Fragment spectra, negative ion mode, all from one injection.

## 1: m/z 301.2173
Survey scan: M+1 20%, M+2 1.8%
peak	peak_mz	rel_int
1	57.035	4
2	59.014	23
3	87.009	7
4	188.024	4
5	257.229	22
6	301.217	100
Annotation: Composition C20H29O2-; not identified further. A better scan would help confirm this. Retention 3.7 min. CE 30.

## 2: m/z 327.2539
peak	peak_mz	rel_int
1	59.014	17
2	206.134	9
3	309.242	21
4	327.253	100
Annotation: Composition C19H35O4-; not identified further. The spectrum may be mixed. Retention 3.7 min. CE 30.

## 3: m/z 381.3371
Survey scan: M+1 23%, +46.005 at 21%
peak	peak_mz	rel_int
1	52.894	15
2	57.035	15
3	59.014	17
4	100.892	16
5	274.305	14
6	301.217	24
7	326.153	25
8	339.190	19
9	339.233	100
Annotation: Best ion formula, uncertain: C24H45O3-. A better scan would help confirm this. Some main peaks are unassigned, so the spectrum may be mixed. Retention 3.7 min. CE 30.

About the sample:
Instrument: Thermo Orbitrap ID-X Tribrid
Preparation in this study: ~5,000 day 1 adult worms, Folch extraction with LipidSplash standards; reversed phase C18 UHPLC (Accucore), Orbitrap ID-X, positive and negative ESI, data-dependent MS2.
Method: negative mode lipidomics, C18
Run type: pooled QC
Sample: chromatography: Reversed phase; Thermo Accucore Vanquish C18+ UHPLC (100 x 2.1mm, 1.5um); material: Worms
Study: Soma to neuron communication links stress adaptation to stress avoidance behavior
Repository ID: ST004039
